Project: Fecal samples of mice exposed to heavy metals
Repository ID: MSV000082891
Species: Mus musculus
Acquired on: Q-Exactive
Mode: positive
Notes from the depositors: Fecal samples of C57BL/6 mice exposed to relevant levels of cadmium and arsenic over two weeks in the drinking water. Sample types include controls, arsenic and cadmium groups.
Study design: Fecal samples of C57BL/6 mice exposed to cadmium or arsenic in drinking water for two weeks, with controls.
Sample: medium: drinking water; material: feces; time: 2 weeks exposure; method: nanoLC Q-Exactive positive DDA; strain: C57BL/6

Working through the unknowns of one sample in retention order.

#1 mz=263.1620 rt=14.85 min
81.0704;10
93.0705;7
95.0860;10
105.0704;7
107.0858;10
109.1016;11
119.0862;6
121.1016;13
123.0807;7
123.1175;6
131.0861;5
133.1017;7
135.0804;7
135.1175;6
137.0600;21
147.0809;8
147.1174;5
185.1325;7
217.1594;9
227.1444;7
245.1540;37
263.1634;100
By mass alone: 135.1175 C10H15+, 123.1175 C9H15+, 121.1016 C9H13+, 109.1016 C8H13+, 107.0858 C8H11+, 95.0860 C7H11+, 93.0705 C7H9+, 81.0704 C6H9+.

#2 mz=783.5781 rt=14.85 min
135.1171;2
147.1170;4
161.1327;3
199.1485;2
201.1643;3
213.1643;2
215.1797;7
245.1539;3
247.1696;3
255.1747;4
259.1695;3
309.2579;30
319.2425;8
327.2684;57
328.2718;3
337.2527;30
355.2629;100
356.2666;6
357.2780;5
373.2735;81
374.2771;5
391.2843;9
Ion formula probably C48H79O8+. This scan alone may not settle the call.
Peak formulas, by exact mass: m/z 391.2843 C24H39O4+; m/z 373.2735 C24H37O3+; m/z 355.2629 C24H35O2+; m/z 337.2527 C24H33O+; m/z 327.2684 C23H35O+; m/z 319.2425 C24H31+; m/z 309.2579 C23H33+; m/z 215.1797 C16H23+
Structure candidates for C48H78O8 [M+H]+, most likely first: 0.25 CC(CCC(=O)O)C1CCC2C3C(O)CC4CC(OC(=O)CCC(C)C5CCC6C7C(O)CC8CC(O)CCC8(C)C7CC(O)C56C)CCC4(C)C3CCC12C; 0.04 CC(CCC(=O)OC1CCC2(C)C(C1)CC(O)C1C2CC(O)C2(C)C(C(C)CCC(=O)O)CCC12)C1CCC2C3CCC4CC(O)CCC4(C)C3CC(O)C12C; 0.03 CC(CCC(=O)OC1CCC2(C)C(C1)CC(O)C1C2CC(O)C2(C)C(C(C)CCC(=O)O)CCC12)C1CCC2C3C(O)CC4CC(O)CCC4(C)C3CCC12C; 0.68 something else

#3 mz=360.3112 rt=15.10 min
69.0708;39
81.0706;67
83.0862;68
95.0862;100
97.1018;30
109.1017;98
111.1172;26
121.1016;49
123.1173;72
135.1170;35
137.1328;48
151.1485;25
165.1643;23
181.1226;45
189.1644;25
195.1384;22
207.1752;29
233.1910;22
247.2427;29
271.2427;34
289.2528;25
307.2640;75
C20H42NO4+; most likely C20H38O4 as [M+NH4]+. No structure assigned.
Peak formulas, by exact mass: m/z 307.2640 C20H35O2+; m/z 289.2528 C20H33O+; m/z 271.2427 C20H31+; m/z 247.2427 C18H31+; m/z 195.1384 C12H19O2+; m/z 189.1644 C14H21+; m/z 181.1226 C11H17O2+; m/z 165.1643 C12H21+; m/z 151.1485 C11H19+; m/z 137.1328 C10H17+; m/z 135.1170 C10H15+; m/z 123.1173 C9H15+; m/z 121.1016 C9H13+; m/z 111.1172 C8H15+; m/z 109.1017 C8H13+; m/z 97.1018 C7H13+; m/z 95.0862 C7H11+; m/z 83.0862 C6H11+; m/z 81.0706 C6H9+; m/z 69.0708 C5H9+

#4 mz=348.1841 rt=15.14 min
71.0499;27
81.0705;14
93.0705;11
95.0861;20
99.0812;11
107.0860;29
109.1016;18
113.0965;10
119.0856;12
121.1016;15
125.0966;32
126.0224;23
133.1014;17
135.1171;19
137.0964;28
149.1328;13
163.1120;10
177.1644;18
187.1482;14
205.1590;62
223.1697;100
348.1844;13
C16H30NO5S+; most likely C16H29NO5S as [M+H]+. No structure assigned.
Peak formulas, by exact mass: m/z 348.1844 C16H30NO5S+ (precursor); m/z 223.1697 C14H23O2+; m/z 205.1590 C14H21O+; m/z 187.1482 C14H19+; m/z 177.1644 C13H21+; m/z 163.1120 C11H15O+; m/z 149.1328 C11H17+; m/z 137.0964 C9H13O+; m/z 135.1171 C10H15+; m/z 133.1014 C10H13+; m/z 126.0224 C2H8NO3S+; m/z 125.0966 C8H13O+; m/z 121.1016 C9H13+; m/z 119.0856 C9H11+; m/z 113.0965 C7H13O+; m/z 109.1016 C8H13+; m/z 107.0860 C8H11+; m/z 99.0812 C6H11O+; m/z 95.0861 C7H11+; m/z 93.0705 C7H9+; m/z 81.0705 C6H9+; m/z 71.0499 C4H7O+

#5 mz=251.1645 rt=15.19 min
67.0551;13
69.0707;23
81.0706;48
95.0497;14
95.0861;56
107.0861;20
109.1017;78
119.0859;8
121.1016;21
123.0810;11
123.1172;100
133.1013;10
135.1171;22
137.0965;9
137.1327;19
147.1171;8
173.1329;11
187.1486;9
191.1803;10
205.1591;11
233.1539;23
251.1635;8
C15H23O3+; most likely C15H22O3 as [M+H]+. No structure assigned. This scan alone may not settle the call.
Peak formulas, by exact mass: m/z 251.1635 C15H23O3+ (precursor); m/z 233.1539 C15H21O2+; m/z 205.1591 C14H21O+; m/z 187.1486 C14H19+; m/z 173.1329 C13H17+; m/z 147.1171 C11H15+; m/z 137.1327 C10H17+; m/z 137.0965 C9H13O+; m/z 135.1171 C10H15+; m/z 133.1013 C10H13+; m/z 123.1172 C9H15+; m/z 123.0810 C8H11O+; m/z 121.1016 C9H13+; m/z 119.0859 C9H11+; m/z 109.1017 C8H13+; m/z 107.0861 C8H11+; m/z 95.0861 C7H11+; m/z 95.0497 C6H7O+; m/z 81.0706 C6H9+; m/z 69.0707 C5H9+; m/z 67.0551 C5H7+

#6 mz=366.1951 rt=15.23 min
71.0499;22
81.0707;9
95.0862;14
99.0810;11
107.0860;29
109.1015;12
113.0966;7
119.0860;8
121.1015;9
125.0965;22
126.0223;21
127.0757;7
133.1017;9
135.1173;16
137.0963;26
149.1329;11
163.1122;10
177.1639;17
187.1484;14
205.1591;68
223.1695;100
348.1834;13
By mass alone: 149.1329 C11H17+, 135.1173 C10H15+, 133.1017 C10H13+, 121.1015 C9H13+, 119.0860 C9H11+, 113.0966 C7H13O+, 109.1015 C8H13+, 107.0860 C8H11+, 99.0810 C6H11O+, 95.0862 C7H11+, 81.0707 C6H9+, 71.0499 C4H7O+. Formula candidates: C16H32NO6S+ (96% of fragment height).

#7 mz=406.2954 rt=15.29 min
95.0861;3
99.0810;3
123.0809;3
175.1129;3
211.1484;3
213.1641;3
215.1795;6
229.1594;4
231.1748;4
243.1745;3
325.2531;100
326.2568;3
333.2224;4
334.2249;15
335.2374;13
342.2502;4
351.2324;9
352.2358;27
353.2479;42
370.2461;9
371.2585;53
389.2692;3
C24H40NO4+; most likely C24H36O4 as [M+NH4]+. No structure assigned. Likely class: Steroids and steroid derivatives.
Peak formulas, by exact mass: m/z 371.2585 C24H35O3+; m/z 353.2479 C24H33O2+; m/z 335.2374 C24H31O+; m/z 325.2531 C23H33O+; m/z 229.1594 C16H21O+; m/z 215.1795 C16H23+
Structure candidates for C24H36O4 [M+NH4]+, most likely first: 0.35 3,12-Diketocholanic acid, CC(CCC(=O)O)C1CCC2C3CCC4CC(=O)CCC4(C)C3CC(=O)C12C; 0.11 3,7-Diketocholanic acid, CC(CCC(=O)O)C1CCC2C3C(=O)CC4CC(=O)CCC4(C)C3CCC12C; 0.05 3,6-Diketocholanic acid, CC(CCC(=O)O)C1CCC2C3CC(=O)C4CC(=O)CCC4(C)C3CCC12C; 0.05 3beta-Hydroxy-19-oxochol-5-en-24-oic Acid, CC(CCC(=O)O)C1CCC2C3CC=C4CC(O)CCC4(C=O)C3CCC12C; 0.04 7,12-Dioxo-5beta-cholan-24-oic acid, CC(CCC(=O)O)C1CCC2C3C(=O)CC4CCCCC4(C)C3CC(=O)C12C; 0.40 something else

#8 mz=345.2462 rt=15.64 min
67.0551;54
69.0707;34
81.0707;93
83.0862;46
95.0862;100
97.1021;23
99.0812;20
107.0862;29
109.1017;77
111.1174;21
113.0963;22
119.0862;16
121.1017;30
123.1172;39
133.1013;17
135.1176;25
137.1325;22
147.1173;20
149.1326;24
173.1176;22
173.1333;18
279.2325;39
Formula candidates: C19H37O3S+ (100% of fragment height). If C19H37O3S+: main product ions: 279.2325 C18H31O2+, 173.1333 C13H17+, 173.1176 C9H17O3+, 149.1326 C11H17+, 147.1173 C11H15+, 137.1325 C10H17+, 135.1176 C10H15+, 133.1013 C10H13+, 123.1172 C9H15+, 121.1017 C9H13+, 119.0862 C9H11+, 113.0963 C7H13O+, 111.1174 C8H15+, 109.1017 C8H13+, 107.0862 C8H11+, 99.0812 C6H11O+, 97.1021 C7H13+, 95.0862 C7H11+, 83.0862 C6H11+, 81.0707 C6H9+, 69.0707 C5H9+, 67.0551 C5H7+.

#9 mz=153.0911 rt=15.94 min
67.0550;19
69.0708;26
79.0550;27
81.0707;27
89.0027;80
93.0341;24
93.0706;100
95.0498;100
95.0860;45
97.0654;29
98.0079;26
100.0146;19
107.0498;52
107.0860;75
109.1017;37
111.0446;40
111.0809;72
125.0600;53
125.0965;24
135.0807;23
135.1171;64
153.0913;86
C9H13O2+; most likely C9H12O2 as [M+H]+. No structure assigned.
Peak formulas, by exact mass: m/z 153.0913 C9H13O2+ (precursor); m/z 135.0807 C9H11O+; m/z 125.0965 C8H13O+; m/z 125.0600 C7H9O2+; m/z 111.0809 C7H11O+; m/z 111.0446 C6H7O2+; m/z 109.1017 C8H13+; m/z 107.0860 C8H11+; m/z 107.0498 C7H7O+; m/z 97.0654 C6H9O+; m/z 95.0860 C7H11+; m/z 95.0498 C6H7O+; m/z 93.0706 C7H9+; m/z 93.0341 C6H5O+; m/z 81.0707 C6H9+; m/z 79.0550 C6H7+; m/z 69.0708 C5H9+; m/z 67.0550 C5H7+
Structure candidates for C9H12O2 [M+H]+, most likely first: 0.13 2-Propenyl 2,4-hexadienoate, C=CCOC(=O)C=CC=CC; 0.87 something else

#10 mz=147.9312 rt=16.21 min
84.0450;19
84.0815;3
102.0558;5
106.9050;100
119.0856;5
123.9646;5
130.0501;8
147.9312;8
Not annotated.

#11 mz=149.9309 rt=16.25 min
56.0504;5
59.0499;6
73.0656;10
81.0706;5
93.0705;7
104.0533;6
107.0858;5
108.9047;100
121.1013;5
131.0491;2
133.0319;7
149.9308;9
Unknown.

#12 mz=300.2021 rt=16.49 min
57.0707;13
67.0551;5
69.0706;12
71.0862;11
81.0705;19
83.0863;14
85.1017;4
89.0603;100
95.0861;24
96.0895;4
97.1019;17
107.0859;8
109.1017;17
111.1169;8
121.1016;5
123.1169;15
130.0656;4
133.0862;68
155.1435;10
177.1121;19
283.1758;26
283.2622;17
Likely Hexaethylene glycol, OCCOCCOCCOCCOCCOCCO (C12H26O7, [M+NH4]+).
Peak formulas, by exact mass: m/z 283.1758 C12H27O7+; m/z 155.1435 C10H19O+; m/z 133.0862 C6H13O3+ (piece *CCOCCOCCO); m/z 123.1169 C9H15+; m/z 121.1016 C9H13+; m/z 111.1169 C8H15+; m/z 109.1017 C8H13+; m/z 107.0859 C8H11+; m/z 97.1019 C7H13+; m/z 95.0861 C7H11+; m/z 89.0603 C4H9O2+ (piece *CCOCCO); m/z 85.1017 C6H13+; m/z 83.0863 C6H11+; m/z 81.0705 C6H9+; m/z 71.0862 C5H11+; m/z 69.0706 C5H9+; m/z 67.0551 C5H7+; m/z 57.0707 C4H9+
Structure candidates for C12H26O7 [M+NH4]+, most likely first: 0.87 Hexaethylene glycol, OCCOCCOCCOCCOCCOCCO; 0.13 something else

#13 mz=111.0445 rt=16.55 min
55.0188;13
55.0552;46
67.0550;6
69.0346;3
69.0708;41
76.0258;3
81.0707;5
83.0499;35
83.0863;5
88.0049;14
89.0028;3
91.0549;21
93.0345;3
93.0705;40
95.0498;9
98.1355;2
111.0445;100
C6H7O2+; most likely C6H6O2 as [M+H]+. No structure assigned.

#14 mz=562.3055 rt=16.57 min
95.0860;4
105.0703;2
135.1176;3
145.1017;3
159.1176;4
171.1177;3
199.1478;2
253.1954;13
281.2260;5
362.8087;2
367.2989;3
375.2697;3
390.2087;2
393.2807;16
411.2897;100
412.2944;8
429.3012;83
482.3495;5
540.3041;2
C27H48NO9S+; most likely C27H44O9S as [M+NH4]+. No structure assigned.

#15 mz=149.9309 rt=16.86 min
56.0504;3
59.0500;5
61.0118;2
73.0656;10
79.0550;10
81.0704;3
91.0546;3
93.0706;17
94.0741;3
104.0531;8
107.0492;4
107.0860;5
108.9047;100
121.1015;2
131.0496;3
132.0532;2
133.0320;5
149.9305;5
Not annotated.

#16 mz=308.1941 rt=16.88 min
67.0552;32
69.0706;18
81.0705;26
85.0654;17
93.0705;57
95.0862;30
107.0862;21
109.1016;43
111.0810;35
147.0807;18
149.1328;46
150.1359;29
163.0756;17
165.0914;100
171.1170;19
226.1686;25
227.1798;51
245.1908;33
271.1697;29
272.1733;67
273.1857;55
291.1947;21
Mass differences fit 2 H2O to 272.1733. By mass alone: 149.1328 C11H17+, 111.0810 C7H11O+, 109.1016 C8H13+, 107.0862 C8H11+, 95.0862 C7H11+, 93.0705 C7H9+, 85.0654 C5H9O+, 81.0705 C6H9+, 69.0706 C5H9+, 67.0552 C5H7+.

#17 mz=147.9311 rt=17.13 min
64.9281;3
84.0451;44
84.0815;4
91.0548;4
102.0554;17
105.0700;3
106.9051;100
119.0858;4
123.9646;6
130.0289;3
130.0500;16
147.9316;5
Unknown.

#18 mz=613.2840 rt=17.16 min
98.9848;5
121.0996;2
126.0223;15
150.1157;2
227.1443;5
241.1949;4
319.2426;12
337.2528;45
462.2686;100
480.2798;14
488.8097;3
[M+NH4]+ of C26H45NO10S2; a weak lead is 3-Sulfocholyltaurine, CC(CCC(=O)NCCS(=O)(=O)O)C1CCC2C3C(O)CC4CC(OS(=O)(=O)O)CCC4(C)C3CC(O)C12C or something close to it.
Peak formulas, by exact mass: m/z 480.2798 C22H42NO10+; m/z 227.1443 C16H19O+; m/z 126.0223 C2H8NO3S+
Structure candidates for C26H45NO10S2 [M+NH4]+, most likely first: 0.28 3-Sulfocholyltaurine, CC(CCC(=O)NCCS(=O)(=O)O)C1CCC2C3C(O)CC4CC(OS(=O)(=O)O)CCC4(C)C3CC(O)C12C; 0.14 CC(CCC(=O)NCCS(=O)(=O)O)C1CCC2C3C(OS(=O)(=O)O)CC4CC(O)CCC4(C)C3CC(O)C12C; 0.03 CC(CCC(=O)NCCS(=O)(=O)O)C1CCC2C3C(O)CC4CC(O)CCC4(C)C3CC(OS(=O)(=O)O)C12C (in silico); 0.55 something else

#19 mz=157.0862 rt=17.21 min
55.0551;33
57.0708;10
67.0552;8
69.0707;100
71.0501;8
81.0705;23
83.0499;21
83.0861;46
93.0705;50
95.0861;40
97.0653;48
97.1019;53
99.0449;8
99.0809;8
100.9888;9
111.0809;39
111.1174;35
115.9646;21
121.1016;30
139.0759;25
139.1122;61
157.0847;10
C8H13O3+; most likely C8H12O3 as [M+H]+. No structure assigned.
Peak formulas, by exact mass: m/z 157.0847 C8H13O3+ (precursor); m/z 139.0759 C8H11O2+; m/z 111.0809 C7H11O+; m/z 99.0809 C6H11O+; m/z 99.0449 C5H7O2+; m/z 97.0653 C6H9O+; m/z 95.0861 C7H11+; m/z 93.0705 C7H9+; m/z 83.0861 C6H11+; m/z 83.0499 C5H7O+; m/z 81.0705 C6H9+; m/z 71.0501 C4H7O+; m/z 69.0707 C5H9+; m/z 67.0552 C5H7+; m/z 57.0708 C4H9+; m/z 55.0551 C4H7+

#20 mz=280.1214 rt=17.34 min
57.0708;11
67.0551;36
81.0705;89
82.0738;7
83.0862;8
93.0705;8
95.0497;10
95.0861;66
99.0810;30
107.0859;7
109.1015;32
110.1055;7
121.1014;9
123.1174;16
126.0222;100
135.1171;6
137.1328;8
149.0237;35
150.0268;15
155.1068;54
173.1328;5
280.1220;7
Formula candidates: C11H22NO5S+ (90% of fragment height); C14H19ClN3O+ (84% of fragment height). If right, neutral C11H21NO5S, [M+H]+. If C11H22NO5S+: main product ions: 155.1068 C9H15O2+, 149.0237 C8H5O3+, 137.1328 C10H17+, 135.1171 C10H15+, 126.0222 C2H8NO3S+, 123.1174 C9H15+, 121.1014 C9H13+, 109.1015 C8H13+, 107.0859 C8H11+, 99.0810 C6H11O+, 95.0861 C7H11+, 95.0497 C6H7O+, 93.0705 C7H9+, 83.0862 C6H11+, 81.0705 C6H9+, 67.0551 C5H7+, 57.0708 C4H9+.

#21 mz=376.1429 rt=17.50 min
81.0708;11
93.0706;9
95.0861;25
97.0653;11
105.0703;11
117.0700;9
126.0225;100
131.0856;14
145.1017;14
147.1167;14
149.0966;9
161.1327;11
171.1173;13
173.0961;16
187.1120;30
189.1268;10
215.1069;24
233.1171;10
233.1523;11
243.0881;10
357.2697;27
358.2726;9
Ion formula probably C16H26NO7S+.
Peak formulas, by exact mass: m/z 243.0881 C11H15O6+; m/z 233.1171 C14H17O3+; m/z 215.1069 C14H15O2+; m/z 187.1120 C13H15O+; m/z 173.0961 C12H13O+; m/z 171.1173 C13H15+; m/z 161.1327 C12H17+; m/z 149.0966 C10H13O+; m/z 147.1167 C11H15+; m/z 145.1017 C11H13+; m/z 131.0856 C10H11+; m/z 126.0225 C2H8NO3S+; m/z 117.0700 C9H9+; m/z 105.0703 C8H9+; m/z 97.0653 C6H9O+; m/z 95.0861 C7H11+; m/z 93.0706 C7H9+; m/z 81.0708 C6H9+

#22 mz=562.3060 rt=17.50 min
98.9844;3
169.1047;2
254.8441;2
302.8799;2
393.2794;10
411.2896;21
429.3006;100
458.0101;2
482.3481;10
Formula candidates: C27H50NO7P2+ (77% of fragment height).
